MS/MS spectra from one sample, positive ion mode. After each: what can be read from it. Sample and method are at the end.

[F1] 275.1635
above 25% of base peak | 125.0231 [C6H5O3+] 275.1637 [precursor] 235.1688
below 25% | 165.0542 [C9H9O3+] 153.0543 [C8H9O3+] 135.1165 [C10H15+] 137.0594 [C8H9O2+] 257.0802 93.0697 [C7H9+] 207.1012 [C12H15O3+ loss of C5H8] 141.0544 [C7H9O3+] 109.0646 [C7H9O+] 79.0540 [C6H7+] 107.0854 [C8H11+] 69.0698 [C5H9+] 179.0700 [C10H11O3+ loss of C7H12] 81.0697 [C6H9+] 193.0855 [C11H13O3+ loss of C6H10]
Annotation: Likely formula C17H22O3 ([M+H]+, ion C17H23O3+). It comes off at 6.9 min.
Chance of each structure for C17H22O3 [M+H]+: 0.24 Cc1c(O)cc(C2C(C)C=CC3CCCCC32)oc1=O; 0.19 CC=CC=CCCCCC=Cc1cc(O)c(C)c(=O)o1; 0.57 not listed

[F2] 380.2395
above 25% of base peak | 380.2398 [precursor]
below 25% | 132.0806 [C9H10N+] 268.1149 [C11H19NNaO5+] 91.0540 [C7H7+] 195.1222 [C8H19O5+] 69.0699 [C5H9+] 323.1180 81.0699 [C6H9+] 339.1888 89.0596 154.0496 [C7H8NO3+] 133.0850 210.1120 [C11H16NO3+] 95.0852 [C7H11+] 93.0699 [C7H9+] 67.0543 [C5H7+] 57.0701 [C4H9+] 151.0724 [C7H12NaO2+]
Annotation: Tentative composition C19H35NNaO5+. Another ion of the same compound would help confirm this. It comes off at 7.0 min.

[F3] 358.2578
above 25% of base peak | 172.0600 [C7H10NO4+] 102.0547 [C4H8NO2+] 228.1224 [C11H18NO4+] 158.1172 [C8H16NO2+]
below 25% | 100.0391 [C4H6NO2+] 218.1382 [C10H20NO4+] 154.0494 [C7H8NO3+] 284.1848 [C15H26NO4+ loss of C4H10O] 84.0441 [C4H6NO+] 55.0180 [C3H3O+] 317.2078 246.1329 [C11H20NO5+] 272.0798 71.0854 [C5H11+] 57.0700 [C4H9+] 214.1795 [C12H24NO2+] 126.0546 [C6H8NO2+] 330.2632 [C18H36NO4+ loss of CO]
Annotation: Likely formula C19H35NO5 ([M+H]+, ion C19H36NO5+). Likely class: Carboxylic acids and derivatives. It comes off at 7.0 min.

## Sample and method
Instrument: Q Exactive
Study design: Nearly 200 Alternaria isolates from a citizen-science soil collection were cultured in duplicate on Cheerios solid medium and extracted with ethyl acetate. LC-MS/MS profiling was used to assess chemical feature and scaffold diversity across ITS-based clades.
Material: fungal culture extract
Method: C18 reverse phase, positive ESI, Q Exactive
Time: 3 weeks
Extract: ethyl acetate
Run type: medium control
Dataset: Chemical and Genetic Fungal Diversity
Tags: LCMS, ALTERNARIA
